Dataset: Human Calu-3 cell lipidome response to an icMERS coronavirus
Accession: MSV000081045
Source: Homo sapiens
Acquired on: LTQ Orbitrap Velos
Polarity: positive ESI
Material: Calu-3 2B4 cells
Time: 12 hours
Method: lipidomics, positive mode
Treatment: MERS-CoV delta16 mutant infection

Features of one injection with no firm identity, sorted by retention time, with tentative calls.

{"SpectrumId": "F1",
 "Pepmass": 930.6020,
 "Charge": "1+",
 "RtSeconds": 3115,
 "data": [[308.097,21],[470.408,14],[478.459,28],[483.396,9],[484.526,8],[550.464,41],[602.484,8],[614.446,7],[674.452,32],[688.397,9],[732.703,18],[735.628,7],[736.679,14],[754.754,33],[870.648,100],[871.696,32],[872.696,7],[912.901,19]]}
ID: Tentative composition C49H89NO13P+. This scan alone may not settle the call. Some main peaks are unassigned, so the spectrum may be mixed.

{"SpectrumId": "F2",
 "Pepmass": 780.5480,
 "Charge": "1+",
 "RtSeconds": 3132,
 "data": [[146.982,100,"C2H5NaO4P+"],[184.074,23],[237.222,3],[265.253,3],[439.223,4,"C21H37NaO6P+"],[467.254,4,"C23H41NaO6P+"],[575.504,51,"C37H67O4+"],[597.486,79],[598.494,2],[721.478,17,"C39H71NaO8P+ loss of C3H9N"],[780.551,6,"precursor"]]}
ID: Likely formula C42H80NO8P ([M+Na]+, ion C42H80NNaO8P+). Class: Glycerophospholipids. Estimated probability 0.82.

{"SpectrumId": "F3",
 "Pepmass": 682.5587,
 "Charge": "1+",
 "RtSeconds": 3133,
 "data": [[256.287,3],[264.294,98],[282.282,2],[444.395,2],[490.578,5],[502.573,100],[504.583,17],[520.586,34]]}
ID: The ion is C40H76NO7+. This scan alone may not settle the call.

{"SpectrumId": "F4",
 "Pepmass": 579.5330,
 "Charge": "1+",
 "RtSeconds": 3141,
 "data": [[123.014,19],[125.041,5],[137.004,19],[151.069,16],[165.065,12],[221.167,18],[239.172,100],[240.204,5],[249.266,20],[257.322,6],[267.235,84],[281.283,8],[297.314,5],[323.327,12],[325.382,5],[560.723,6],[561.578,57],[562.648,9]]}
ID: The ion is C37H71O4+. This scan alone may not settle the call. Some main peaks are unassigned, so the spectrum may be mixed.

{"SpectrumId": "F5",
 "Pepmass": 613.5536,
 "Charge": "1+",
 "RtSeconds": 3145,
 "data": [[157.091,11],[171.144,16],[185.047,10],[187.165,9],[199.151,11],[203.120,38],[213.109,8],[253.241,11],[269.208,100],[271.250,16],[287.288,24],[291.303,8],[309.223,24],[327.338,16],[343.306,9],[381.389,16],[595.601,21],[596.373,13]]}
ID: Tentative composition C41H73O3+. This scan alone may not settle the call. Some main peaks are unassigned, so the spectrum may be mixed.

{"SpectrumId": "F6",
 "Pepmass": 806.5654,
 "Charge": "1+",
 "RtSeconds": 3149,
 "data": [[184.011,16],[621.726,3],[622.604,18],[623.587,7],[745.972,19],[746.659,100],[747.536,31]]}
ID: Tentative composition C46H81NO8P+. This scan alone may not settle the call. Some main peaks are unassigned, so the spectrum may be mixed.

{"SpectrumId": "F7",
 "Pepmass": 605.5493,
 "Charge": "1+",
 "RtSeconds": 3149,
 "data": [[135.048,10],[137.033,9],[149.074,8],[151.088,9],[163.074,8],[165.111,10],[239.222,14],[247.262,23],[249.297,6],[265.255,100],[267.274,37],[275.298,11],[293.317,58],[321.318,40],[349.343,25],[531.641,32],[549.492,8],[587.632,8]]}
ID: Tentative composition C39H73O4+.

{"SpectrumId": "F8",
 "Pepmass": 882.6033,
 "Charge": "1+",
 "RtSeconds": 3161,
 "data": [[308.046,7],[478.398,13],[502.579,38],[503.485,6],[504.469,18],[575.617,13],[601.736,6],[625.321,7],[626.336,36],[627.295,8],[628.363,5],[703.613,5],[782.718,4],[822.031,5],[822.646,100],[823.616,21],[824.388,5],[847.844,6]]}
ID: Tentative composition C45H89NO13P+. This ion alone may not settle the call.

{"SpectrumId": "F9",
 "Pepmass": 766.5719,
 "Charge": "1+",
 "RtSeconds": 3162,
 "data": [[184.036,100,"C4H11NO5P+"],[623.650,5],[624.644,22],[625.594,46,"C43H77O2+ loss of CH4NO5P"]]}
ID: Tentative composition C44H81NO7P+. Class: Glycerophospholipids. Estimated probability 0.78.

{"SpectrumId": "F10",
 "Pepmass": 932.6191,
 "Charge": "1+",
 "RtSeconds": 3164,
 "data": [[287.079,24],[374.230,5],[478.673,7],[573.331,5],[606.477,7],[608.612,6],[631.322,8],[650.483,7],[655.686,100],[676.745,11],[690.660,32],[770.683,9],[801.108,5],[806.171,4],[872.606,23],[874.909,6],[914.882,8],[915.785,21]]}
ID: Tentative composition C49H91NO13P+.

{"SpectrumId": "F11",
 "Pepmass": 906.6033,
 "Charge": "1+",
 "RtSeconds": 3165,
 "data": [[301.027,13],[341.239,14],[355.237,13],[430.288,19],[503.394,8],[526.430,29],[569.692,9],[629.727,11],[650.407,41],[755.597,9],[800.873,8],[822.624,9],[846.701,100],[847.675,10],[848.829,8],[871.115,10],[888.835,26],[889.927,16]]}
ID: Tentative composition C47H89NO13P+. Some main peaks are unassigned, so the spectrum may be mixed.

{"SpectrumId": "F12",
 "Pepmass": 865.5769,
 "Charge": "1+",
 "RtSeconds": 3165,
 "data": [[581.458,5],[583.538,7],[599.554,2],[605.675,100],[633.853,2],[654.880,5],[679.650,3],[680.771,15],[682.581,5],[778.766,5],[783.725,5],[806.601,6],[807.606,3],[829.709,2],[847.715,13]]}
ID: Tentative composition C45H86O13P+. This ion alone may not settle the call. Some main peaks are unassigned, so the spectrum may be mixed.

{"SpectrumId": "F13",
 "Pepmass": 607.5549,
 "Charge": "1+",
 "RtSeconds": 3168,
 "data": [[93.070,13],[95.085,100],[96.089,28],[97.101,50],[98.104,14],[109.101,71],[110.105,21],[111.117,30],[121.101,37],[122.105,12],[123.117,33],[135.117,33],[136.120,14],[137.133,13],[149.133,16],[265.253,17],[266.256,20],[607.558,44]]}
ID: Low-mass fragments fit 149.133 C11H17+, 137.133 C10H17+, 135.117 C10H15+, 123.117 C9H15+, 121.101 C9H13+, 111.117 C8H15+, 109.101 C8H13+, 97.101 C7H13+, 95.085 C7H11+, 93.070 C7H9+. Ranked ion formulas (unconfirmed): C41H71N2O+ 0.15. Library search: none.

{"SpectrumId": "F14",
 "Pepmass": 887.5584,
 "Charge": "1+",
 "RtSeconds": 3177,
 "data": [[264.961,3],[282.962,100],[603.349,3],[605.626,41,"C41H81O2+"],[627.575,42],[645.606,6]]}
ID: Probably PI 36:1, C45H85O13P, as [M+Na]+. This scan alone may not settle the call. Estimated probability 0.75.

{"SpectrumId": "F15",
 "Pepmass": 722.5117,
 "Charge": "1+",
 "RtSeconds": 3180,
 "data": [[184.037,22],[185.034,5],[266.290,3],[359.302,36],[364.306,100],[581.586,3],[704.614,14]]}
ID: The ion is C41H73NO7P+. This scan alone may not settle the call.

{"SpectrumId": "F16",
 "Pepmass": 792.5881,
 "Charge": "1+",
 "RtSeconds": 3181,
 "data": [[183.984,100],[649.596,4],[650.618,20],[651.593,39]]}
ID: Tentative composition C46H83NO7P+. Some main peaks are unassigned, so the spectrum may be mixed.

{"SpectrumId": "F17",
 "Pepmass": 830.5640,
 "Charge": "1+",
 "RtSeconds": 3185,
 "data": [[91.054,3],[93.070,2],[95.085,5,"C7H11+"],[105.070,2],[109.101,4],[119.086,3],[121.101,3],[131.086,2],[133.101,2],[135.117,2],[146.982,100,"C2H5NaO4P+"],[184.074,6],[339.290,6,"C21H39O3+"],[489.239,4],[515.254,4],[625.519,13],[647.502,40]]}
ID: Likely formula C46H82NO8P ([M+Na]+, ion C46H82NNaO8P+). Class: Glycerophospholipids. Estimated probability 0.74.

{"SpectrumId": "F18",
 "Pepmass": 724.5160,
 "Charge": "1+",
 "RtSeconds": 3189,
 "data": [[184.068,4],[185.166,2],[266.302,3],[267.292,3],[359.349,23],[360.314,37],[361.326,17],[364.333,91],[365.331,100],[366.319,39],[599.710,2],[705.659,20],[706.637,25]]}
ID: Tentative composition C41H73NO7P+. What was isolated is the M+2 isotope of that ion. Estimated probability 0.57.

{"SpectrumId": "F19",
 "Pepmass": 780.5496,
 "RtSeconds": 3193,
 "data": [[146.982,56,"C2H5NaO4P+"],[184.073,17],[465.238,3],[575.504,31],[597.486,100],[721.478,62,"C39H71NaO8P+ loss of C3H9N"],[780.552,37,"precursor"]]}
ID: Likely formula C42H80NO8P ([M+Na]+, ion C42H80NNaO8P+). Class: Glycerophospholipids. Estimated probability 0.83.

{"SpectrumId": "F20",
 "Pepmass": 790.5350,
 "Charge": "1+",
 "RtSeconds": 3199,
 "data": [[91.054,9,"C7H7+"],[93.070,9,"C7H9+"],[95.085,15,"C7H11+"],[97.101,6,"C7H13+"],[107.085,7,"C8H11+"],[109.101,10,"C8H13+"],[117.070,6,"C9H9+"],[119.086,7,"C9H11+"],[121.101,12,"C9H13+"],[131.086,9,"C10H11+"],[135.117,11,"C10H15+"],[184.073,16,"C5H15NO4P+"],[265.253,17,"C18H33O+"],[339.290,13,"C21H39O3+"],[354.278,7],[605.551,46,"C39H73O4+ loss of C6H4NO4P"],[649.520,100,"C43H69O4+ loss of C2H8NO4P"],[650.526,7]]}
ID: The ion is C45H77NO8P+. Class: Glycerophospholipids. This scan alone may not settle the call. Estimated probability 0.97.

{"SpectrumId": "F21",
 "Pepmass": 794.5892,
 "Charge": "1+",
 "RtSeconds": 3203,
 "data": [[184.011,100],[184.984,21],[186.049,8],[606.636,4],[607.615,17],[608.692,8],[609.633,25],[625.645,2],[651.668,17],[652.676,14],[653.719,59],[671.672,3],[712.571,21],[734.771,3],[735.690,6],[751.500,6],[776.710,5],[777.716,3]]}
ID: Tentative composition C42H85NO10P+. This scan alone may not settle the call. Some main peaks are unassigned, so the spectrum may be mixed.

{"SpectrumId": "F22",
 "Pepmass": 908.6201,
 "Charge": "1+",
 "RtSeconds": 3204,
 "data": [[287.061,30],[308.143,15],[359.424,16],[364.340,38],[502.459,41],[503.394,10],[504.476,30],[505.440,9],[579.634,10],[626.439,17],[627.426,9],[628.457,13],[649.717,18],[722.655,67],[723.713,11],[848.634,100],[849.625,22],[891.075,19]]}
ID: Tentative composition C47H91NO13P+.

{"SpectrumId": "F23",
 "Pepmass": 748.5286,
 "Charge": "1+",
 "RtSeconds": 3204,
 "data": [[184.031,64],[185.005,15],[186.033,3],[359.302,27],[388.420,6],[390.318,100,"C28H40N+"],[623.591,5],[624.582,7],[730.647,15]]}
ID: Tentative composition C43H75NO7P+. This scan alone may not settle the call. Estimated probability 0.70.

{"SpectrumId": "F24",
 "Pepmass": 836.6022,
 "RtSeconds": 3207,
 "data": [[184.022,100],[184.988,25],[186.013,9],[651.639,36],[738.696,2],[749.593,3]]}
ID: Tentative composition C48H85NO8P+. What was isolated is the M+2 isotope of that ion.

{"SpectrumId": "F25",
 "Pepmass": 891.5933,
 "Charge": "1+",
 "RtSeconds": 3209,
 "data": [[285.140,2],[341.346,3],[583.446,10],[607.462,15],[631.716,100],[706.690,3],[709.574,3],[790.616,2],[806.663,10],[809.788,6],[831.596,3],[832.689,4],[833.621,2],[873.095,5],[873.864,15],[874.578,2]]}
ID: Tentative composition C47H88O13P+. This scan alone may not settle the call. Some main peaks are unassigned, so the spectrum may be mixed.
